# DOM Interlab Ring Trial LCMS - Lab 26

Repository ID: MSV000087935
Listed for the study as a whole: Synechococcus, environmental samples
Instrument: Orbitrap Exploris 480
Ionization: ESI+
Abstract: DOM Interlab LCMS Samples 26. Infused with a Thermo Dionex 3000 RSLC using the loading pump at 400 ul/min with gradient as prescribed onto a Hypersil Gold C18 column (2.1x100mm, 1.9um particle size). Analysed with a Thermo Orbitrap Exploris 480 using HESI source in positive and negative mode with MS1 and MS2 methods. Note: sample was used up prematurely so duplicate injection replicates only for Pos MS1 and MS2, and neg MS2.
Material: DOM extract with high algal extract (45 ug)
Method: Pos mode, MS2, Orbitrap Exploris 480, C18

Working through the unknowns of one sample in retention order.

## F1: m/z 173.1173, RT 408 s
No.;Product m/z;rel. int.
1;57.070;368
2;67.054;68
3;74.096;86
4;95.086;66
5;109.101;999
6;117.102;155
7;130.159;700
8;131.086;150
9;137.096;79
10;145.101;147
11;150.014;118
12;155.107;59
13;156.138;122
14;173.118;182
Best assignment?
Composition C9H17O3+; not identified further. Possibly formed in the source.

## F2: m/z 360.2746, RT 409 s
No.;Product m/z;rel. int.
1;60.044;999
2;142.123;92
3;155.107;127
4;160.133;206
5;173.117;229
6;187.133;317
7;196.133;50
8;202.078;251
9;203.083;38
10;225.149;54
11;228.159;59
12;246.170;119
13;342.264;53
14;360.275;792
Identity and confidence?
Likely formula C19H37NO5 ([M+H]+, ion C19H38NO5+). This scan alone may not settle the call. Estimated probability 0.80.
Peak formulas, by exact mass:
  m/z 60.044 C2H6NO+
  m/z 142.123 C8H16NO+
  m/z 155.107 C9H15O2+
  m/z 160.133 C8H18NO2+
  m/z 173.117 C9H17O3+ (loss of C10H21NO2)
  m/z 187.133 C10H19O3+ (loss of C9H19NO2)
  m/z 196.133 C11H18NO2+ (loss of C8H20O3)
  m/z 228.159 C12H22NO3+ (loss of C7H16O2)
  m/z 246.170 C12H24NO4+ (loss of C7H14O)
  m/z 342.264 C19H36NO4+ (loss of H2O)
  m/z 360.275 C19H38NO5+ (precursor)

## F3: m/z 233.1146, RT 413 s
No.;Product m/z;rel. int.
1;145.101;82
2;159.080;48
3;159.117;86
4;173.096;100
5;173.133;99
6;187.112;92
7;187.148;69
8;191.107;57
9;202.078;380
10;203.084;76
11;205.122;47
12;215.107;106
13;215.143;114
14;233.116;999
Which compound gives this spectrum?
Composition C12H18NaO3+; not identified further. This ion alone may not settle the call.

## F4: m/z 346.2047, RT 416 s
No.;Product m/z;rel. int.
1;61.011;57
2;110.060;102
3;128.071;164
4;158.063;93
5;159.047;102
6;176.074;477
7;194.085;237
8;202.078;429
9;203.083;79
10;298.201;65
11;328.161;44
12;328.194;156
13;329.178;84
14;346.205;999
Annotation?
Ion formula probably C17H32NO4S+. Estimated probability 0.87.
Peak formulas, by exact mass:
  m/z 61.011 C2H5S+
  m/z 110.060 C6H8NO+
  m/z 128.071 C6H10NO2+
  m/z 158.063 C7H12NOS+ (loss of C10H20O3)
  m/z 159.047 C7H11O2S+ (loss of C10H21NO2)
  m/z 176.074 C7H14NO2S+ (loss of C10H18O2)
  m/z 194.085 C7H16NO3S+ (loss of C10H16O)
  m/z 298.201 C16H28NO4+ (loss of CH4S)
  m/z 328.194 C17H30NO3S+ (loss of H2O)
  m/z 329.178 C17H29O4S+ (loss of NH3)
  m/z 346.205 C17H32NO4S+ (precursor)

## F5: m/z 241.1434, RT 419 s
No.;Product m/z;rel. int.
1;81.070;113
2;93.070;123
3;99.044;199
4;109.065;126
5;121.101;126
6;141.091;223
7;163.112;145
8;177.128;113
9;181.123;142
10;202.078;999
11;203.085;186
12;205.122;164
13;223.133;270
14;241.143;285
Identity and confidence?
Likely formula C13H20O4 ([M+H]+, ion C13H21O4+). Estimated probability 0.87.
Peak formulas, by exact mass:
  m/z 81.070 C6H9+ (loss of C7H12O4)
  m/z 93.070 C7H9+ (loss of C6H12O4)
  m/z 99.044 C5H7O2+ (loss of C8H14O2)
  m/z 109.065 C7H9O+ (loss of C6H12O3)
  m/z 141.091 C8H13O2+ (loss of C5H8O2)
  m/z 163.112 C11H15O+ (loss of C2H6O3)
  m/z 177.128 C12H17O+ (loss of CH2O2 + H2O)
  m/z 181.123 C11H17O2+ (loss of C2H4O2)
  m/z 205.122 C13H17O2+ (loss of 2 H2O)
  m/z 223.133 C13H19O3+ (loss of H2O)
  m/z 241.143 C13H21O4+ (precursor)

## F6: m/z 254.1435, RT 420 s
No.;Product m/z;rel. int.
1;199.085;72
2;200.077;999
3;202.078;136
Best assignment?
Composition C11H20N5S+; not identified further. This scan alone may not settle the call. Much of the strong signal is not assigned to this ion.

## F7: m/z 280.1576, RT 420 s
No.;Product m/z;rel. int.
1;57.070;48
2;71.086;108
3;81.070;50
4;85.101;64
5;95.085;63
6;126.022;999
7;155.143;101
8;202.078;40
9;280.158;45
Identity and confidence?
Likely formula C12H25NO4S ([M+H]+, ion C12H26NO4S+). Likely class: Fatty Acyls. Estimated probability 0.98.
Candidates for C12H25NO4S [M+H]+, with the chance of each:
  Tau-C10:0, CCCCCCCCCC(=O)NCCS(=O)(=O)O 30%
  other 70%
Peak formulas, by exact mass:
  m/z 57.070 C4H9+
  m/z 71.086 C5H11+
  m/z 81.070 C6H9+ (loss of C6H17NO4S)
  m/z 85.101 C6H13+ (loss of C6H13NO4S)
  m/z 95.085 C7H11+ (loss of C5H15NO4S)
  m/z 126.022 C2H8NO3S+ (loss of C10H18O)
  m/z 155.143 C10H19O+ (loss of C2H7NO3S)
  m/z 280.158 C12H26NO4S+ (precursor)

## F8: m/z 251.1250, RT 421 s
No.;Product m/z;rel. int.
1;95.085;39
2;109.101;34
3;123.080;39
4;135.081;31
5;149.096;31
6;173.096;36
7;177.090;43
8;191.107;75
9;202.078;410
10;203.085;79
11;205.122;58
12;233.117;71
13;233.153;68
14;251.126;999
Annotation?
Small ions: 109.101 C8H13+, 95.085 C7H11+. No formula scored well. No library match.

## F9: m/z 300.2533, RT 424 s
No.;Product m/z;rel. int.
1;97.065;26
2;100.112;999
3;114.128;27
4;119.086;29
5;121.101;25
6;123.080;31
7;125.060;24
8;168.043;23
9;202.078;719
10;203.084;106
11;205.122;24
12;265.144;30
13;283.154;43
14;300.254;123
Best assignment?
Ion formula probably C17H34NO3+. Estimated probability 0.57.
Peak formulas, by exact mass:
  m/z 100.112 C6H14N+
  m/z 300.254 C17H34NO3+ (precursor)

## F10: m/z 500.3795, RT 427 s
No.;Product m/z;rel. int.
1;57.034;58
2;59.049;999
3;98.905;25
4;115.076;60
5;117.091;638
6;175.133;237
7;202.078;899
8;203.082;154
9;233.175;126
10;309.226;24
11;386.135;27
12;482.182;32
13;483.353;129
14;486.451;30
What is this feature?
Tentatively PPG (8), CC(O)COC(C)COC(C)COC(C)COC(C)COC(C)COC(C)COC(C)CO (C24H50O9, [M+NH4]+). Likely class: Organooxygen compounds. Estimated probability 0.68.
Candidates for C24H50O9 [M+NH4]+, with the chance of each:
  PPG (8), CC(O)COC(C)COC(C)COC(C)COC(C)COC(C)COC(C)COC(C)CO 68%
  CC(O)COC(C)COC(C)COC(C)COCC(C)OCC(C)OCC(C)OCC(C)O 6%
  other 26%
Peak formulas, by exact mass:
  m/z 57.034 C3H5O+
  m/z 59.049 C3H7O+
  m/z 115.076 C6H11O2+
  m/z 117.091 C6H13O2+
  m/z 175.133 C9H19O3+
  m/z 233.175 C12H25O4+
  m/z 483.353 C24H51O9+ (loss of NH3)

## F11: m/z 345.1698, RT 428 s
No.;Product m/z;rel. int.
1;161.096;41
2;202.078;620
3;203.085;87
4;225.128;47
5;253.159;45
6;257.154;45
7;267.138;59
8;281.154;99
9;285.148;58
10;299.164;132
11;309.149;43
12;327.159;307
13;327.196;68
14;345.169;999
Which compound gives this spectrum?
Composition C20H25O5+; not identified further.

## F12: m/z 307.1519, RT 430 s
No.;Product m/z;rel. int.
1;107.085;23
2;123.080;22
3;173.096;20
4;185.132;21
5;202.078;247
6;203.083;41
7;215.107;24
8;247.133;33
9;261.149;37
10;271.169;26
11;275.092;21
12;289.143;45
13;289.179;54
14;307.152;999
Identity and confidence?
Composition C15H24NaO5+; not identified further. This ion alone may not settle the call.

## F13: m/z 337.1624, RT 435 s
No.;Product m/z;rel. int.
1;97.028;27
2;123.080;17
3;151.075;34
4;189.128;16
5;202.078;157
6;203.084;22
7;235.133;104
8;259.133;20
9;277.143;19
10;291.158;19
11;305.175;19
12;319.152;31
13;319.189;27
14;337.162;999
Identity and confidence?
Neutral losses: H2O to 319.152. Small ions: 151.075 C9H11O2+, 97.028 C5H5O2+. No formula scored well. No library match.

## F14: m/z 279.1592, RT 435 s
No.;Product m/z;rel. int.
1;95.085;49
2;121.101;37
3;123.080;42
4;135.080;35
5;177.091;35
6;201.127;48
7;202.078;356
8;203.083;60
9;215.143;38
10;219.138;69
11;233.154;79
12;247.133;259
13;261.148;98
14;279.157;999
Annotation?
Neutral losses: H2O to 261.148, CH4O to 247.133, CH2O2 to 233.154, C2H4O2 to 219.138. Small ions: 135.080 C9H11O+, 95.085 C7H11+. No formula scored well. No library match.

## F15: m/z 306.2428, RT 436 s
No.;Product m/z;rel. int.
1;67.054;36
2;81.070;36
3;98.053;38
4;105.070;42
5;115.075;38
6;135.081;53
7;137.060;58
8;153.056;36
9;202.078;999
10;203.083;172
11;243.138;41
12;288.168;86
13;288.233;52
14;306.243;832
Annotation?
Ion formula probably C19H32NO2+.
